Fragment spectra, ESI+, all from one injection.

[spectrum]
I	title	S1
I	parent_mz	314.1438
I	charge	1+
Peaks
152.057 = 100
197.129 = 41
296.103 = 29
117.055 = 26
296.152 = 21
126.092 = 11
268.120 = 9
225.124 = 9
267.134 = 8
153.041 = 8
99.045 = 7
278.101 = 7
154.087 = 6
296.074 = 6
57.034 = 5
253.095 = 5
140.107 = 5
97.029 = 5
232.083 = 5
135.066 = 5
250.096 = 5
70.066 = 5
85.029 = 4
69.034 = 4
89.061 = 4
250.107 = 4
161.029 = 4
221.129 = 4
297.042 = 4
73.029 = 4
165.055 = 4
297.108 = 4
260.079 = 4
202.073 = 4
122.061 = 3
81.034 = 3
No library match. No formula scored well. By mass alone: 154.087 C8H12NO2+, 126.092 C7H12NO+, 117.055 C5H9O3+, 99.045 C5H7O2+, 57.034 C3H5O+. Eluted at 4.2 min.

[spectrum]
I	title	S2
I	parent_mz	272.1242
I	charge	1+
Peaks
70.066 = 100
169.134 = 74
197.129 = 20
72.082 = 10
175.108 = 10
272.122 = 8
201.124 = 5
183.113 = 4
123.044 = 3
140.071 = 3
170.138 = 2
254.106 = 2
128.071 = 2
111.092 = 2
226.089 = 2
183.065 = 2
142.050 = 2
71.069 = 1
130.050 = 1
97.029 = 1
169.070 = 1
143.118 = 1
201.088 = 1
Ion C11H18N3O5+, likely [M+H]+ of C11H17N3O5; structure open. (p = 0.82). Eluted at 4.2 min.
Peaks: 201.124 C9H17N2O3+ loss of C2HNO2; 197.129 C10H17N2O2+ loss of CHNO3; 183.113 C9H15N2O2+ loss of C2H3NO3; 175.108 C7H15N2O3+ loss of C4H3NO2; 169.134 C9H17N2O+; 72.082 C4H10N+; 70.066 C4H8N+

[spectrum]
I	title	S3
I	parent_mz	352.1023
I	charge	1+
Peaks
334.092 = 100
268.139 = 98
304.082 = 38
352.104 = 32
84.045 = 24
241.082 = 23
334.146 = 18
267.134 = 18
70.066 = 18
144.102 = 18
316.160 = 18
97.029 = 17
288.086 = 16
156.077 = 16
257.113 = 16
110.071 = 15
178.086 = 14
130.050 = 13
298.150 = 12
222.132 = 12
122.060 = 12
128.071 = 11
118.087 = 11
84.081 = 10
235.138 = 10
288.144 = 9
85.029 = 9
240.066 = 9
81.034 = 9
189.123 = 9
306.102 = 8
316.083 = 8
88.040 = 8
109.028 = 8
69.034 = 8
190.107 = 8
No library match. No formula scored well. Mass differences fit H2O to 334.092. By mass alone: 156.077 C6H10N3O2+, 144.102 C7H14NO2+, 130.050 C5H8NO3+, 122.060 C7H8NO+, 118.087 C5H12NO2+, 110.071 C5H8N3+, 109.028 C6H5O2+, 97.029 C5H5O2+, 88.040 C3H6NO2+, 85.029 C4H5O2+, 84.081 C5H10N+, 84.045 C4H6NO+, 81.034 C5H5O+, 70.066 C4H8N+, 69.034 C4H5O+. Possible markers: 84.045 (glutamate or glutamine fragment), 70.066 (proline immonium). Eluted at 4.2 min.

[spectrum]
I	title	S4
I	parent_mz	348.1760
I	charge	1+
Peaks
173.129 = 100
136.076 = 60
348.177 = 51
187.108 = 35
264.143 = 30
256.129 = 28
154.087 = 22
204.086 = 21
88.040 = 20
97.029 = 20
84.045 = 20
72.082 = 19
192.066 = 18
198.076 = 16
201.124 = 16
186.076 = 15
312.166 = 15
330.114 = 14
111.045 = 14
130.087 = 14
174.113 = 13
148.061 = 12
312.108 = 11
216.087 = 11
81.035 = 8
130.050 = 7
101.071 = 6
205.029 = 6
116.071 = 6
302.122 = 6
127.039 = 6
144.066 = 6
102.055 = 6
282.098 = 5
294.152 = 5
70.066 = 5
Best ion formula, uncertain: C14H26N3O7+. (p = 0.57). Eluted at 4.2 min.
Peaks: 348.177 C14H26N3O7+ precursor; 256.129 C11H18N3O4+ loss of C3H8O3; 216.087 C9H14NO5+; 201.124 C9H17N2O3+; 198.076 C9H12NO4+; 187.108 C8H15N2O3+; 186.076 C8H12NO4+; 174.113 C8H16NO3+; 173.129 C8H17N2O2+; 154.087 C8H12NO2+; 148.061 C5H10NO4+; 144.066 C6H10NO3+; 136.076 C8H10NO+; 130.087 C6H12NO2+; 130.050 C5H8NO3+; 127.039 C6H7O3+; 116.071 C5H10NO2+; 111.045 C6H7O2+; 102.055 C4H8NO2+; 101.071 C4H9N2O+; 97.029 C5H5O2+; 88.040 C3H6NO2+; 84.045 C4H6NO+; 81.035 C5H5O+; 72.082 C4H10N+; 70.066 C4H8N+
Candidates for C14H25N3O7 [M+H]+, with the chance of each: Thr-Val-Glu, CC(C)C(NC(=O)C(N)C(C)O)C(=O)NC(CCC(=O)O)C(=O)O, p=0.29; other, p=0.71

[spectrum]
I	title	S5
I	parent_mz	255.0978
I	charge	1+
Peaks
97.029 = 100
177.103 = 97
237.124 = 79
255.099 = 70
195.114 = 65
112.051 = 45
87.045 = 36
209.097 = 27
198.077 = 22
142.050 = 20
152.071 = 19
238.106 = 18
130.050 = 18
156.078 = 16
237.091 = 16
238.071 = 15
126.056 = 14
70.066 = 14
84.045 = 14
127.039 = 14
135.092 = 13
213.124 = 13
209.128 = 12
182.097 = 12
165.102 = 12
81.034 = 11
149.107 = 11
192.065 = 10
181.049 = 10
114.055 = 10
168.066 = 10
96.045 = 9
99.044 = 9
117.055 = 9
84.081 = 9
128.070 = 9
Best ion formula, uncertain: C11H15N2O5+. (p = 0.72). Eluted at 4.2 min.
Peaks: 255.099 C11H15N2O5+ precursor; 198.077 C9H12NO4+ loss of C2H3NO; 181.049 C9H9O4+ loss of C2H6N2O; 177.103 C10H13N2O+ loss of CH2O4; 168.066 C8H10NO3+ loss of C3H5NO2; 165.102 C9H13N2O+ loss of C2H2O4; 152.071 C8H10NO2+; 149.107 C9H13N2+; 142.050 C6H8NO3+; 135.092 C8H11N2+; 130.050 C5H8NO3+; 128.070 C6H10NO2+; 127.039 C6H7O3+; 126.056 C6H8NO2+; 117.055 C5H9O3+; 99.044 C5H7O2+; 97.029 C5H5O2+; 96.045 C5H6NO+; 87.045 C4H7O2+; 84.081 C5H10N+; 84.045 C4H6NO+; 81.034 C5H5O+; 70.066 C4H8N+

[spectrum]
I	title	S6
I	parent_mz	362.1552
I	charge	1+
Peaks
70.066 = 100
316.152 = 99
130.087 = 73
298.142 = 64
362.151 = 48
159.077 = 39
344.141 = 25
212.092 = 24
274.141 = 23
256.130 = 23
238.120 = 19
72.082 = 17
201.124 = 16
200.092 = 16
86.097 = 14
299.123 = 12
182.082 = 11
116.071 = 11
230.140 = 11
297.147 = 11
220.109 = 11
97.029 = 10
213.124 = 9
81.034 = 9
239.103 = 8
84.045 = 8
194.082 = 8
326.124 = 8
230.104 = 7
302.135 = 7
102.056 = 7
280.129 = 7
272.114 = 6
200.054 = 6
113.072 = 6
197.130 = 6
Best ion formula, uncertain: C14H24N3O8+. (p = 0.75). Eluted at 4.2 min.
Peaks: 316.152 C13H22N3O6+ loss of CH2O2; 302.135 C12H20N3O6+ loss of C2H4O2; 298.142 C13H20N3O5+ loss of CH2O2 + H2O; 274.141 C11H20N3O5+ loss of C3H4O3; 272.114 C12H18NO6+ loss of C2H6N2O2; 256.130 C11H18N3O4+; 239.103 C11H15N2O4+; 238.120 C11H16N3O3+; 230.140 C11H20NO4+; 230.104 C10H16NO5+; 220.109 C11H14N3O2+; 213.124 C10H17N2O3+; 212.092 C10H14NO4+; 201.124 C9H17N2O3+; 200.092 C9H14NO4+; 197.130 C10H17N2O2+; 194.082 C10H12NO3+; 182.082 C9H12NO3+; 159.077 C6H11N2O3+; 130.087 C6H12NO2+; 116.071 C5H10NO2+; 113.072 C5H9N2O+; 102.056 C4H8NO2+; 97.029 C5H5O2+; 86.097 C5H12N+; 84.045 C4H6NO+; 81.034 C5H5O+; 72.082 C4H10N+; 70.066 C4H8N+

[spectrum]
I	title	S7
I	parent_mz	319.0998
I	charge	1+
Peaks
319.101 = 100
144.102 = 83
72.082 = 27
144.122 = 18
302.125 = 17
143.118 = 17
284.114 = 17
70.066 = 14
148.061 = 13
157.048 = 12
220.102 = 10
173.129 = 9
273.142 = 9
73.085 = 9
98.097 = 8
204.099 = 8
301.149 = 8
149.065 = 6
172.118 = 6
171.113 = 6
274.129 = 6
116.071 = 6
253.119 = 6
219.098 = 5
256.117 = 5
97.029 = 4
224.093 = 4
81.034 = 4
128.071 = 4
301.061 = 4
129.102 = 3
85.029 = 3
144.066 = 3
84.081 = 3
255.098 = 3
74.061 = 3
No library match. No formula scored well. Mass differences fit C6H10O5 to 157.048. By mass alone: 116.071 C5H10NO2+, 98.097 C6H12N+, 97.029 C5H5O2+, 72.082 C4H10N+, 70.066 C4H8N+. Possible markers: 70.066 (proline immonium). Eluted at 4.2 min.

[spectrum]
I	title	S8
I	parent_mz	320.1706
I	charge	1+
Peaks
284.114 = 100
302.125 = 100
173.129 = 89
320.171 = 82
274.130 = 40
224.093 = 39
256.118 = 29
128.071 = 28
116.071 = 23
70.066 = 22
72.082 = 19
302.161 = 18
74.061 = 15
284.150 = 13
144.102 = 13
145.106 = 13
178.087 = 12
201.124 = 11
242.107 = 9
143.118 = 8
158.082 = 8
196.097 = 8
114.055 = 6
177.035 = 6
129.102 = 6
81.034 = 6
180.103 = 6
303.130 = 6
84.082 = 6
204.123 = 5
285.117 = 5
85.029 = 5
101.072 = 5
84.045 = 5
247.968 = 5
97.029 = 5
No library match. No formula scored well. Mass differences fit H2O to 302.161, 2 H2O to 284.150, C2H6O to 274.130. By mass alone: 173.129 C8H17N2O2+, 158.082 C7H12NO3+, 144.102 C7H14NO2+, 143.118 C7H15N2O+, 128.071 C6H10NO2+, 116.071 C5H10NO2+, 114.055 C5H8NO2+, 85.029 C4H5O2+, 84.082 C5H10N+, 81.034 C5H5O+, 72.082 C4H10N+, 70.066 C4H8N+. Possible markers: 70.066 (proline immonium). Eluted at 4.3 min.

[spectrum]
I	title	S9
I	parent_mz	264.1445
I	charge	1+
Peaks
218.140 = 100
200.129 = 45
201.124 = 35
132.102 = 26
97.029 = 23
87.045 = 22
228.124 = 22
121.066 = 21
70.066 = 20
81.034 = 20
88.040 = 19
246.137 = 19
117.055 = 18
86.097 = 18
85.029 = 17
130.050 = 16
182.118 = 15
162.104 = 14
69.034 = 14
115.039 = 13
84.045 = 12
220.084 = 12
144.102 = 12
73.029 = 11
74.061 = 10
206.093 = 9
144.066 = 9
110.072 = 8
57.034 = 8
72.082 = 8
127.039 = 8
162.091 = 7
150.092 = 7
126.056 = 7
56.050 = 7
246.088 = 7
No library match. No formula scored well. Mass differences fit 2 H2O to 228.124, CH2O2 to 218.140, CH2O2 + H2O to 200.129, C5H8O4 to 132.102. By mass alone: 144.102 C7H14NO2+, 144.066 C6H10NO3+, 132.102 C6H14NO2+, 130.050 C5H8NO3+, 117.055 C5H9O3+, 115.039 C5H7O3+, 110.072 C5H8N3+, 88.040 C3H6NO2+, 87.045 C4H7O2+, 86.097 C5H12N+, 84.045 C4H6NO+, 74.061 C3H8NO+, 73.029 C3H5O2+, 70.066 C4H8N+, 69.034 C4H5O+. Possible markers: 86.097 (leucine or isoleucine immonium), 70.066 (proline immonium). Eluted at 4.3 min.

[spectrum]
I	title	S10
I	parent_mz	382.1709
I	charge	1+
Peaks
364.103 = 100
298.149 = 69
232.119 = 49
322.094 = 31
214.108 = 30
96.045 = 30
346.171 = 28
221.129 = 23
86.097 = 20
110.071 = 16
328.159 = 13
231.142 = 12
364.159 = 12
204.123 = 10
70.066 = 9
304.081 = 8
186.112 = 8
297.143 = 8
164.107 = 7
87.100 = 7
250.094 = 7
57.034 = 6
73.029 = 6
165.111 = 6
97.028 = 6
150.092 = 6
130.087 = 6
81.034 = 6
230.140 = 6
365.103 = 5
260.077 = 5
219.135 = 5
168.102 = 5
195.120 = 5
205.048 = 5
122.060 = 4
Best ion formula, uncertain: C15H28NO10+. Eluted at 4.3 min.

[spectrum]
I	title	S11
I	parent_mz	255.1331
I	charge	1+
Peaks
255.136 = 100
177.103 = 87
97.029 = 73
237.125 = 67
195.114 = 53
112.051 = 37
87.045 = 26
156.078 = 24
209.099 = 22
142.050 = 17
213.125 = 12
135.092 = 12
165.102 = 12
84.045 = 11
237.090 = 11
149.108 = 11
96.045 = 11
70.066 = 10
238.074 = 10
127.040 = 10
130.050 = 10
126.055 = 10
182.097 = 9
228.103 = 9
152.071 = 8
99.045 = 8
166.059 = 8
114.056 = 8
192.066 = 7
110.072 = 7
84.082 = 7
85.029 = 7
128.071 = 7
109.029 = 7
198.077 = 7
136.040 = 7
Best ion formula, uncertain: C12H19N2O4+. Another ion of the same compound would help confirm this. (p = 0.83). Eluted at 4.3 min.
Peaks: 255.136 C12H19N2O4+ precursor; 237.125 C12H17N2O3+ loss of H2O; 213.125 C10H17N2O3+ loss of C2H2O; 198.077 C9H12NO4+ loss of C3H7N; 195.114 C10H15N2O2+ loss of C2H4O2; 192.066 C10H10NO3+ loss of C2H9NO; 177.103 C10H13N2O+ loss of C2H6O3; 165.102 C9H13N2O+ loss of C3H6O3; 152.071 C8H10NO2+; 149.108 C9H13N2+; 142.050 C6H8NO3+; 136.040 C7H6NO2+; 135.092 C8H11N2+; 130.050 C5H8NO3+; 128.071 C6H10NO2+; 127.040 C6H7O3+; 126.055 C6H8NO2+; 109.029 C6H5O2+; 99.045 C5H7O2+; 97.029 C5H5O2+; 96.045 C5H6NO+; 87.045 C4H7O2+; 85.029 C4H5O2+; 84.082 C5H10N+; 84.045 C4H6NO+; 70.066 C4H8N+

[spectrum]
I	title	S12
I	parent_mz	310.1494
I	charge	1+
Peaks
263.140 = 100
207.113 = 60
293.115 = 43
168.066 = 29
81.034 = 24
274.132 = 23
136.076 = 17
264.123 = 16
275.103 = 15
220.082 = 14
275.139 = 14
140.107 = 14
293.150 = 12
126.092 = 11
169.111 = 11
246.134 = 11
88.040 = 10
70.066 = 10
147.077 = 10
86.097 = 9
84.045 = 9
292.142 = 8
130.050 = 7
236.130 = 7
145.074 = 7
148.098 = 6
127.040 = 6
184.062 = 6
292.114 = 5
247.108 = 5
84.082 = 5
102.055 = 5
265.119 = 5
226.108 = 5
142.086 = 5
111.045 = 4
Best ion formula, uncertain: C12H24NO8+. Another ion of the same compound would help confirm this. Eluted at 4.3 min.

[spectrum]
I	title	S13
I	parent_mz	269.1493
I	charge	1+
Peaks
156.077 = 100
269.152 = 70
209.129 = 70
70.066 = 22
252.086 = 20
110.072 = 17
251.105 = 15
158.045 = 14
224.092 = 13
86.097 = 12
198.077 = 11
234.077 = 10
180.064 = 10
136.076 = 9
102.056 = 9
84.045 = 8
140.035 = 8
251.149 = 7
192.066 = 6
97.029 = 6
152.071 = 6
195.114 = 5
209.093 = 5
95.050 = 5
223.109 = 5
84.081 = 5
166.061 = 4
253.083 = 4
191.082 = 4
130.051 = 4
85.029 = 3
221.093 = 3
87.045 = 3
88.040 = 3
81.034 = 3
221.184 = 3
Composition C13H21N2O4+; not identified further. Another ion of the same compound would help confirm this. Eluted at 4.3 min.

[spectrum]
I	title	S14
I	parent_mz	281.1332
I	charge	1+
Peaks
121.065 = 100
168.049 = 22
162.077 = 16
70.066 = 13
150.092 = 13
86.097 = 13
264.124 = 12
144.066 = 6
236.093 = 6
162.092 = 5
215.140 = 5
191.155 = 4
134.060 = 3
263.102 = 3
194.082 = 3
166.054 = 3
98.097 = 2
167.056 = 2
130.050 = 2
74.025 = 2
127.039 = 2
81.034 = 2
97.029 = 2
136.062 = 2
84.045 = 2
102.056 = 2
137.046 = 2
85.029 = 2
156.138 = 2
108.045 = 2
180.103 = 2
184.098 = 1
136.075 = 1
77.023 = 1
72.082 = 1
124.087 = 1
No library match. No formula scored well. By mass alone: 162.077 C6H12NO4+, 150.092 C9H12NO+, 144.066 C6H10NO3+, 121.065 C8H9O+, 86.097 C5H12N+, 70.066 C4H8N+. Eluted at 4.3 min.

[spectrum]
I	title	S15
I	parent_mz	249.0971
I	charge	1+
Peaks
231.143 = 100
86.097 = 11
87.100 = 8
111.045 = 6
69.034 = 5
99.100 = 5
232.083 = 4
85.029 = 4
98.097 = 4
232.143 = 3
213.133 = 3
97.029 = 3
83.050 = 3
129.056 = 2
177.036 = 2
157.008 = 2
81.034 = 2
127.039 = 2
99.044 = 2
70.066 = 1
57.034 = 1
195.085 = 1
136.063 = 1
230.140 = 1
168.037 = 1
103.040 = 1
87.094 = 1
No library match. No formula scored well. By mass alone: 111.045 C6H7O2+, 86.097 C5H12N+. Eluted at 4.3 min.

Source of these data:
Source given for the study: cereal vinegar sediment (food)
MS platform: Q Exactive HF-X
Study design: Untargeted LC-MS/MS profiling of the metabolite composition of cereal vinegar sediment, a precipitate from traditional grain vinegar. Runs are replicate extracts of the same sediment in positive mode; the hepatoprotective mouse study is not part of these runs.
Method: positive mode, HSS T3, Q Exactive HF-X
Extract: 80% methanol
Material: cereal vinegar sediment
Project: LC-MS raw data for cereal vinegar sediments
